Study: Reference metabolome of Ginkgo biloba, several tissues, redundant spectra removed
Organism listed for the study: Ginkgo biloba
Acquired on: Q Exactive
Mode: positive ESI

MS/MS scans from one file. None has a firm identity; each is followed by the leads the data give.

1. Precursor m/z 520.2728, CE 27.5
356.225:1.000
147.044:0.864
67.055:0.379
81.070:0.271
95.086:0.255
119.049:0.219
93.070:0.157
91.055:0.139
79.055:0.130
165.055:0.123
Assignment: C28H42NO6S+; most likely C28H41NO6S as [M+H]+. No structure assigned. (p = 0.78).
Peak formulas, by exact mass: 356.225 = C19H34NO3S+; 165.055 = C9H9O3+; 147.044 = C9H7O2+; 119.049 = C8H7O+; 95.086 = C7H11+; 93.070 = C7H9+; 91.055 = C7H7+; 81.070 = C6H9+; 79.055 = C6H7+; 67.055 = C5H7+

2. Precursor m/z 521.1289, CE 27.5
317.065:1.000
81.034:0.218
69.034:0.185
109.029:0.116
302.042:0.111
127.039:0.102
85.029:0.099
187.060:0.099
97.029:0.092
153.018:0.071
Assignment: C24H25O13+; most likely C24H24O13 as [M+H]+. No structure assigned. Likely class: Flavonoids. (p = 0.99).
Peak formulas, by exact mass: 317.065 = C16H13O7+; 302.042 = C15H10O7+•; 187.060 = C8H11O5+; 153.018 = C7H5O4+; 127.039 = C6H7O3+; 109.029 = C6H5O2+; 97.029 = C5H5O2+; 85.029 = C4H5O2+; 81.034 = C5H5O+; 69.034 = C4H5O+
Possible structures for C24H24O13 [M+H]+ (probability): 15% isorhamnetin 3-(6''-acetylgalactoside), COc1cc(-c2oc3cc(O)cc(O)c3c(=O)c2OC2OC(COC(C)=O)C(O)C(O)C2O)ccc1O; 85% other

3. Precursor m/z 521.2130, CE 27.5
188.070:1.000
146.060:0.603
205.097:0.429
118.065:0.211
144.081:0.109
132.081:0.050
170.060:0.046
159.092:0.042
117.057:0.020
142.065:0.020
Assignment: Candidate ion formulas, none certain: C25H33N2O10+ 0.52. If C25H33N2O10+: peaks explained: 205.097 C11H13N2O2+, 188.070 C11H10NO2+, 170.060 C11H8NO+, 159.092 C10H11N2+, 146.060 C9H8NO+, 144.081 C10H10N+, 132.081 C9H10N+, 118.065 C8H8N+.

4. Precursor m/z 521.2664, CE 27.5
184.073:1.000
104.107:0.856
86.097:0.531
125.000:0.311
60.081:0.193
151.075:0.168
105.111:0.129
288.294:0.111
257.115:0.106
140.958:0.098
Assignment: Small ions: 104.107 C5H14NO+, 86.097 C5H12N+, 60.081 C3H10N+. Often a marker: 104.107 (choline); isomers are possible.

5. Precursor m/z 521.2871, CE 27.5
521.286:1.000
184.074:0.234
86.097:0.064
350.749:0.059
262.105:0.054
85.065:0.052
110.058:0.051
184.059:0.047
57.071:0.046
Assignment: Small ions: 86.097 C5H12N+, 85.065 C5H9O+.

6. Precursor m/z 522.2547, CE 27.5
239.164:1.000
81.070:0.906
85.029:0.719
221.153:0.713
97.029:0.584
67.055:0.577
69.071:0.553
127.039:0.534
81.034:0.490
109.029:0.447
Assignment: Tentative composition C23H40NO12+. (p = 0.88).
Peak formulas, by exact mass: 239.164 = C14H23O3+; 221.153 = C14H21O2+; 127.039 = C6H7O3+; 109.029 = C6H5O2+; 97.029 = C5H5O2+; 85.029 = C4H5O2+; 81.070 = C6H9+; 81.034 = C5H5O+; 69.071 = C5H9+; 67.055 = C5H7+

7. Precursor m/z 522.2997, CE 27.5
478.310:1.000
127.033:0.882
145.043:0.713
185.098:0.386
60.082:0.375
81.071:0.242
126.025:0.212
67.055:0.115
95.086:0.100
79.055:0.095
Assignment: Mass differences fit CO2 to 478.310. Small ions: 95.086 C7H11+, 81.071 C6H9+. Candidate ion formulas, none certain: C27H44N3O5S+ 0.27.

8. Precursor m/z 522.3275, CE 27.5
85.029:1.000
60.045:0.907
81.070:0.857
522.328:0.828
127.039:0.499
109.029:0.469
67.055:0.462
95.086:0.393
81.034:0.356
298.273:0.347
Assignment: Tentative composition C25H48NO10+. (p = 0.84).
Peak formulas, by exact mass: 522.328 = C25H48NO10+ precursor; 127.039 = C6H7O3+; 109.029 = C6H5O2+; 95.086 = C7H11+; 85.029 = C4H5O2+; 81.070 = C6H9+; 81.034 = C5H5O+; 67.055 = C5H7+; 60.045 = C2H6NO+
